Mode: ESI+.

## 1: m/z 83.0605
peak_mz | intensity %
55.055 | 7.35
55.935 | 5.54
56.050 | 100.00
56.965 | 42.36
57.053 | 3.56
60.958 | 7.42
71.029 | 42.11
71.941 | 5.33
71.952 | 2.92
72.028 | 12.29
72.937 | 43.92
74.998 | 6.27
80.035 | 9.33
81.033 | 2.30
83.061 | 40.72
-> [M+H]+ of C4H6N2; best candidate, uncertain: Fomepizole, Cc1cn[nH]c1. RT = 0.1 min

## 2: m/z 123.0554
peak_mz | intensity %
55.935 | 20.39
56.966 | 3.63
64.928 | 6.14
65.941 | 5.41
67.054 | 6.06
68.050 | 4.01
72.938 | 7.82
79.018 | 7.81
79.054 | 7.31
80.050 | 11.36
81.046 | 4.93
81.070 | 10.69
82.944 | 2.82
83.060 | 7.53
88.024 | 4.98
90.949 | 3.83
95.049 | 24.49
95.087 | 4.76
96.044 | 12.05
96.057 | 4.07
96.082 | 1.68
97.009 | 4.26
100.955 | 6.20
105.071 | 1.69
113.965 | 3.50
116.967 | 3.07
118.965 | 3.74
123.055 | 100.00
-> C6H7N2O+; most likely C6H6N2O as [M+H]+. No structure assigned. RT = 0.1 min

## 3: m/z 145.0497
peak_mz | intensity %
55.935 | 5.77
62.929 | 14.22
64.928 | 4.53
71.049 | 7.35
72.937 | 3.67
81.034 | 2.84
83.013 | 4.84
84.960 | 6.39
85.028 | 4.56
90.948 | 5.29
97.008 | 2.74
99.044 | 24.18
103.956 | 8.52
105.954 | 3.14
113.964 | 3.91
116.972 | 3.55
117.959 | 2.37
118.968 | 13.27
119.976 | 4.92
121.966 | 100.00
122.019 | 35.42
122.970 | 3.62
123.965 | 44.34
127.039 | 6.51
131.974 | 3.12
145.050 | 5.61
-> Composition C6H9O4+; not identified further. Much of the strong signal is not assigned to this ion. RT = 0.1 min

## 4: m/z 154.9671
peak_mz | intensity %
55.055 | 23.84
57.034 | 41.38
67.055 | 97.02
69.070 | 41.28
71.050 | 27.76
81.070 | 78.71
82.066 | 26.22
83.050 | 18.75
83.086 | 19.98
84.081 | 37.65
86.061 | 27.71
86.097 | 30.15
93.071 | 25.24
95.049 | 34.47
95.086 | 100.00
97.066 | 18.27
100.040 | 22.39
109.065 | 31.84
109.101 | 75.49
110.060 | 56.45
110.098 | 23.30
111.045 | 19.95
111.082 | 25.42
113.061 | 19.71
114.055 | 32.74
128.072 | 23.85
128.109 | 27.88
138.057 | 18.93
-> Likely inorganic or metal-containing ion. A better scan would help confirm this. RT = 0.0 min

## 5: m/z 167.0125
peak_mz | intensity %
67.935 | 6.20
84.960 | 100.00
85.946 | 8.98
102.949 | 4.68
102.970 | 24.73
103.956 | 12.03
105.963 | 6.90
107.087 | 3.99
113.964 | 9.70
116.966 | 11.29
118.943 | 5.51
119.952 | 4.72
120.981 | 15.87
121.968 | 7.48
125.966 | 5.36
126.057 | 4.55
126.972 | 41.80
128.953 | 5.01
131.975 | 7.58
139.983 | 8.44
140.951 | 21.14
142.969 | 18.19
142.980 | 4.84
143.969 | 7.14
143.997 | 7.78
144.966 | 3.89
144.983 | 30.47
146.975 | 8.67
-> Likely inorganic or metal-containing ion. RT = 0.1 min

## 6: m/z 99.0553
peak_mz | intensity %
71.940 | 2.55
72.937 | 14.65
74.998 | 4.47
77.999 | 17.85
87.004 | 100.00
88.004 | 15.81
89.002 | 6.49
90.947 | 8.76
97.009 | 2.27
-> Composition C4H7N2O+; not identified further. A better scan would help confirm this. Much of the strong signal is not assigned to this ion. RT = 0.1 min

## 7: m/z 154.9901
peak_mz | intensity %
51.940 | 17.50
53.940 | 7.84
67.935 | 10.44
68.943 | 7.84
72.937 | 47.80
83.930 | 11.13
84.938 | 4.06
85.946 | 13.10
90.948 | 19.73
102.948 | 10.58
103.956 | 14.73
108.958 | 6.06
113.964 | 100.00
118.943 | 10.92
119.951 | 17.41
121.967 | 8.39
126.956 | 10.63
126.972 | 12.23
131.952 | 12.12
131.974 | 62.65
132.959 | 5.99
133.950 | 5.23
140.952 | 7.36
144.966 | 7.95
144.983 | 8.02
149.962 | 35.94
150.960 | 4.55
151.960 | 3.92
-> Likely inorganic or metal-containing ion. RT = 0.1 min

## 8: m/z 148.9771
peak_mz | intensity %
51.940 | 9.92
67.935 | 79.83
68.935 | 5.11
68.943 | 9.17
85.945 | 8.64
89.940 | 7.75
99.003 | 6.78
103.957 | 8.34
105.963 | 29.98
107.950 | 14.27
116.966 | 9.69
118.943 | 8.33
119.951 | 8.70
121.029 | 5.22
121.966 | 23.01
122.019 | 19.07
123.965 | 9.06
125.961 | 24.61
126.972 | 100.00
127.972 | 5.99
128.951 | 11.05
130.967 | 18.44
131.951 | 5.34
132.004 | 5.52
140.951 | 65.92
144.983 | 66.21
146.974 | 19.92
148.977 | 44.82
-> Likely inorganic or metal-containing ion. RT = 0.1 min

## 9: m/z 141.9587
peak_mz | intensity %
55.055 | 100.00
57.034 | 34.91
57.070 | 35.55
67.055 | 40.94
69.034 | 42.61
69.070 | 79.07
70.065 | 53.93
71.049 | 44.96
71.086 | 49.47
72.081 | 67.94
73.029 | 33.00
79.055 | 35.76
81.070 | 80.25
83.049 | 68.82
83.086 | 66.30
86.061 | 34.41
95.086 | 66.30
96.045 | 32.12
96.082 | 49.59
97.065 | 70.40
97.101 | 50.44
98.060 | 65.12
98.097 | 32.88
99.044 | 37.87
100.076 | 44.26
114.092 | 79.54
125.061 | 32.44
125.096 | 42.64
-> Likely inorganic or metal-containing ion. A better scan would help confirm this. RT = 0.0 min

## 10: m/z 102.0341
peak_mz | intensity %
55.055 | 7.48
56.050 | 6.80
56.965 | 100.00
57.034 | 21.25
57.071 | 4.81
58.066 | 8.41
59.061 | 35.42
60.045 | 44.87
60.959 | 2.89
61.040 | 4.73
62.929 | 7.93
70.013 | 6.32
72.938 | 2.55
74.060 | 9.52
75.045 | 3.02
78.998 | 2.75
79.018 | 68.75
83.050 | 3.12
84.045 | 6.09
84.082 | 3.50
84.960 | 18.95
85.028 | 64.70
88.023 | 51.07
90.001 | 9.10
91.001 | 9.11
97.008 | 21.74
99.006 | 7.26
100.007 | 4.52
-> No confident match or formula. RT = 0.1 min

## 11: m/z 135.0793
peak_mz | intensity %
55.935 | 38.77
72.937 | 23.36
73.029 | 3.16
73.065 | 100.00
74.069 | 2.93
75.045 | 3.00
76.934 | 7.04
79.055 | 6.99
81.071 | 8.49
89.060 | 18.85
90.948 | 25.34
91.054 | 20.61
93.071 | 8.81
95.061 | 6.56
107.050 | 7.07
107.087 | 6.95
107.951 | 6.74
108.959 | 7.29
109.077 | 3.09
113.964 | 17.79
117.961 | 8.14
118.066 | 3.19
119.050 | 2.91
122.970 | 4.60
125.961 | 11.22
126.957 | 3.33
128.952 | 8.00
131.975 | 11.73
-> Best ion formula, uncertain: C9H11O+. A better scan would help confirm this. RT = 0.1 min

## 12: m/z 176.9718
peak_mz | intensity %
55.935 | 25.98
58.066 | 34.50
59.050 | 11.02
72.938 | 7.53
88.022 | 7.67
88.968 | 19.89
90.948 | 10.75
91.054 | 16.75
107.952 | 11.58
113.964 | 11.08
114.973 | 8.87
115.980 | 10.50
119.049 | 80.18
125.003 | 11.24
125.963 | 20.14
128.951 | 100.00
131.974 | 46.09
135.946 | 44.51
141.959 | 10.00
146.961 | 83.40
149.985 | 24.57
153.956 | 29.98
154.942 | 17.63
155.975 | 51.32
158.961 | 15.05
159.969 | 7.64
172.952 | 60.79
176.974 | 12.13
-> Likely inorganic or metal-containing ion. RT = 0.2 min

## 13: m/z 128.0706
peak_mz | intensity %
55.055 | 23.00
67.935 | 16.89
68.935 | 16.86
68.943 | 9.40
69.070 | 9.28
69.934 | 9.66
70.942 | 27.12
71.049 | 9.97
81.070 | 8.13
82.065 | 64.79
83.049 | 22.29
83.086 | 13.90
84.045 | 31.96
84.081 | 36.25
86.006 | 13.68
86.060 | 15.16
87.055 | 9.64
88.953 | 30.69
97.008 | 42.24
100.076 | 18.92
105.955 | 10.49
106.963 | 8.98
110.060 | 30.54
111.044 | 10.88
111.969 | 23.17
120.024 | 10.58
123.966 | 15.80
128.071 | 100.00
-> C6H10NO2+; most likely C6H9NO2 as [M+H]+. No structure assigned. RT = 0.2 min.
Ranked candidates for C6H11NO3 [M+H-H2O]+: Allysine, NC(CCCC=O)C(=O)O: 0.10; 5-oxo-norleucine, CC(=O)CCC(N)C(=O)O: 0.05; none of these: 0.85
Annotated peaks: 128.071 = C6H10NO2+ (precursor); 111.044 = C6H7O2+ (loss of NH3); 110.060 = C6H8NO+ (loss of H2O); 100.076 = C5H10NO+ (loss of CO); 86.060 = C4H8NO+ (loss of C2H2O); 84.081 = C5H10N+ (loss of CO2); 84.045 = C4H6NO+ (loss of C2H4O); 83.049 = C5H7O+ (loss of CH3NO); 82.065 = C5H8N+ (loss of CH2O2); 71.049 = C4H7O+ (loss of C2H3NO); 69.070 = C5H9+ (loss of CHNO2); 55.055 = C4H7+ (loss of C2H3NO2)

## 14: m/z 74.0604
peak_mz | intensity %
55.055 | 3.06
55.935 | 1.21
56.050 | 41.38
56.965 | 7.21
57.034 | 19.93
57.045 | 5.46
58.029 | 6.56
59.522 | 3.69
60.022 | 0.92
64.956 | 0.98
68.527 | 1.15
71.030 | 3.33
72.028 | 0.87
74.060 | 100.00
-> C3H8NO+; most likely C3H7NO as [M+H]+. No structure assigned. RT = 0.1 min.
Ranked candidates for C3H7NO [M+H]+: Aminoacetone, CC(=O)CN: 0.26; Propanamide, CCC(N)=O: 0.04; 3-Aminopropanal, NCCC=O: 0.03; none of these: 0.67
Annotated peaks: 74.060 = C3H8NO+ (precursor); 58.029 = C2H4NO+ (loss of CH4); 57.034 = C3H5O+ (loss of NH3); 56.050 = C3H6N+ (loss of H2O)

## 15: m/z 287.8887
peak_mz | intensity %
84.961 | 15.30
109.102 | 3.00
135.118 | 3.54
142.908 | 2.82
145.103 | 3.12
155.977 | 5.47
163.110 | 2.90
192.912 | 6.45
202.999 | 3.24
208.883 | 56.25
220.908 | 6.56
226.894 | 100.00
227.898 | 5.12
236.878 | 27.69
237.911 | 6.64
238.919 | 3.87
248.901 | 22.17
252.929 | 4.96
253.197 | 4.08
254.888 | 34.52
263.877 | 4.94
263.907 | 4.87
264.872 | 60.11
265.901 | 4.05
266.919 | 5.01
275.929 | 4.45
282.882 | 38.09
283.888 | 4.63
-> Likely inorganic or metal-containing ion. RT = 0.2 min

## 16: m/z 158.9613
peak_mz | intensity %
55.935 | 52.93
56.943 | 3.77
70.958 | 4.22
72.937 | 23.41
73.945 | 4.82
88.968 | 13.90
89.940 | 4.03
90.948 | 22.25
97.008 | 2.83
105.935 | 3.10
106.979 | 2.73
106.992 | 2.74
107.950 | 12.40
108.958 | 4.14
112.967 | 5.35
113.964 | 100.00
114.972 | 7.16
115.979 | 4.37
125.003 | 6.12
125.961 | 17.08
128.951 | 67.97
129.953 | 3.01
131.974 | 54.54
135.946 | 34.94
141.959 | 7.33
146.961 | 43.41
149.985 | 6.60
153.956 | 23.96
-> Likely inorganic or metal-containing ion. RT = 0.1 min

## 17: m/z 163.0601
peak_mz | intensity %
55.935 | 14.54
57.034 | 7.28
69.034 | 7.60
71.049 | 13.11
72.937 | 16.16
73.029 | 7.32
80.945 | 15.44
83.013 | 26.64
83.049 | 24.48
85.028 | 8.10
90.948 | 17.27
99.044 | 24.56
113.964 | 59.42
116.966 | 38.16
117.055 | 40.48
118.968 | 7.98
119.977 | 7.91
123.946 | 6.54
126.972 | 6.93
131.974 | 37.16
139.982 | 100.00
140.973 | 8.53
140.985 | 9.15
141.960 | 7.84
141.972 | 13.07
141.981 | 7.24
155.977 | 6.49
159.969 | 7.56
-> Composition C6H11O5+; not identified further. Another ion of the same compound would help confirm this. Much of the strong signal is not assigned to this ion. RT = 0.1 min

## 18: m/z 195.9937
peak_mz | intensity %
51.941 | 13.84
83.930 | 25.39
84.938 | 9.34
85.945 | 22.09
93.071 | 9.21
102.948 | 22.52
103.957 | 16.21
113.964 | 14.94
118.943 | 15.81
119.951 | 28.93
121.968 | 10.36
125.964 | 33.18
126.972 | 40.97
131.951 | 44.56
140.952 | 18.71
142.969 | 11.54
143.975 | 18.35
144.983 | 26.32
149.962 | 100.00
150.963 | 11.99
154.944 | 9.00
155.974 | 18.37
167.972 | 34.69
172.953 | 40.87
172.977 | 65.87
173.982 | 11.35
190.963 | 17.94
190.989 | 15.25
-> Likely inorganic or metal-containing ion. RT = 0.1 min

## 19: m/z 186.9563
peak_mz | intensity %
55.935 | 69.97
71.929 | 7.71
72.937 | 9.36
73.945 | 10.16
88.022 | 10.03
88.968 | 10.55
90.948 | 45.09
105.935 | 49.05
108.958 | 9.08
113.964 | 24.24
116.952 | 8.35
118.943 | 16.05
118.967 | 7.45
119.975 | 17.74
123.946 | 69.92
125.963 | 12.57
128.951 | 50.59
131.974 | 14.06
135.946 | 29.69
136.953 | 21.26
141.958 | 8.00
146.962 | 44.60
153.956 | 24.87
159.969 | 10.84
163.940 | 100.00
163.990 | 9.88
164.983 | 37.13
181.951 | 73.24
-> Likely inorganic or metal-containing ion. RT = 0.1 min

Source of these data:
Sample origin: Mus musculus
Instrument: Q-Exactive
Preparation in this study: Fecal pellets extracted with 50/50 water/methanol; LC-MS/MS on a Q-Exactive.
Setting: In chamber
Latitude and longitude as deposited: 32.84 N, 117.26 W
Material: feces
Genotype: LDLR knockout
Medium: high-fat diet
Treatment: intermittent hypoxia (IHH)
Extract: 50/50 water/methanol
Cage: 1
Dose: 8 weeks
Time: collection 9
Dataset: Mouse Fecal Metabolites
Tags: Mouse, Fecal, Feces
